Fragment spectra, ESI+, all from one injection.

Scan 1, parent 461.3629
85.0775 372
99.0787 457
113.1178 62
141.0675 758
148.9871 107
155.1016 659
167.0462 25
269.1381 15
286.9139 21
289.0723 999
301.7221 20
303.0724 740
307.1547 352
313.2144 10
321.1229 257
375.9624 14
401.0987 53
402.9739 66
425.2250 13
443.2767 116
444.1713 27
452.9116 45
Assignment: Best ion formula, uncertain: C29H49O4+. This scan alone may not settle the call. Much of the strong signal is not assigned to this ion. RT = 26.5 min

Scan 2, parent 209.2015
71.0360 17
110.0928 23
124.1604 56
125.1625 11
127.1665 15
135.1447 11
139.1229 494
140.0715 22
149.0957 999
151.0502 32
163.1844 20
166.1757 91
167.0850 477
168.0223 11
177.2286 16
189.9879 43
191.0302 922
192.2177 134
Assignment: Composition C13H25N2+; not identified further. This scan alone may not settle the call. Much of the strong signal is not assigned to this ion. RT = 26.7 min

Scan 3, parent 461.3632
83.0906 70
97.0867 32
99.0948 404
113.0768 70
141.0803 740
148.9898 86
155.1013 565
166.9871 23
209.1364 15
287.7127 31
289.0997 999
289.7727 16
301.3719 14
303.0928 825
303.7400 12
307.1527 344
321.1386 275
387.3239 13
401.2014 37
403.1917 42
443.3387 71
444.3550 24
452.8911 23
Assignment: Best ion formula, uncertain: C29H49O4+. This scan alone may not settle the call. Much of the strong signal is not assigned to this ion. RT = 27.0 min

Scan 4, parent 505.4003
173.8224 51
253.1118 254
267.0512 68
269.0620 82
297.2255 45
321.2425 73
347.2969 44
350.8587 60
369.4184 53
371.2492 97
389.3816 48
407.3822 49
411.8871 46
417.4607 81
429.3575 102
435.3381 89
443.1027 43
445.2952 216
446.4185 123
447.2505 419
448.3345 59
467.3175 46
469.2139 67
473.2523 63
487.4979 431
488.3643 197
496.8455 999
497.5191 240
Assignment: Best ion formula, uncertain: C30H53N2O4+. This scan alone may not settle the call. Much of the strong signal is not assigned to this ion. RT = 27.0 min

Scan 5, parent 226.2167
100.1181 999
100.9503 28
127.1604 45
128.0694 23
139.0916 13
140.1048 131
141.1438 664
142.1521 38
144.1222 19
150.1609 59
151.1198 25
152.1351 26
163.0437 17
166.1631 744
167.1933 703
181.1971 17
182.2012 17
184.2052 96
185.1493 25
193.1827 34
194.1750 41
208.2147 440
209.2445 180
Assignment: Best ion formula, uncertain: C14H28NO+. This scan alone may not settle the call. Much of the strong signal is not assigned to this ion. RT = 27.1 min

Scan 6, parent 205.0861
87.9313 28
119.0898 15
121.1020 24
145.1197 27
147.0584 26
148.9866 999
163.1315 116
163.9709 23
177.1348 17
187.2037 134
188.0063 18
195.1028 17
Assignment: Best ion formula, uncertain: C12H13O3+. This scan alone may not settle the call. Much of the strong signal is not assigned to this ion. RT = 27.1 min

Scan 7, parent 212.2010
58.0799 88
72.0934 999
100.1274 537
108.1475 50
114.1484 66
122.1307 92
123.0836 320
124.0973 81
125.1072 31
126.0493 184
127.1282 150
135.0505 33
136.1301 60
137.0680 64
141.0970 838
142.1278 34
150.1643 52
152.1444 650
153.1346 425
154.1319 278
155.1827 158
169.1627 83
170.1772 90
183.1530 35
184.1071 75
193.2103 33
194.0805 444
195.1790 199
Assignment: Best ion formula, uncertain: C13H26NO+. Much of the strong signal is not assigned to this ion. RT = 27.3 min

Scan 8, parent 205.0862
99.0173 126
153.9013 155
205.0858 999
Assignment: Best ion formula, uncertain: C12H13O3+. This scan alone may not settle the call. RT = 27.6 min

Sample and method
MS platform: LTQ Velos ETD
Run type: blank
Method: lipidomics LC-MS/MS positive mode
Data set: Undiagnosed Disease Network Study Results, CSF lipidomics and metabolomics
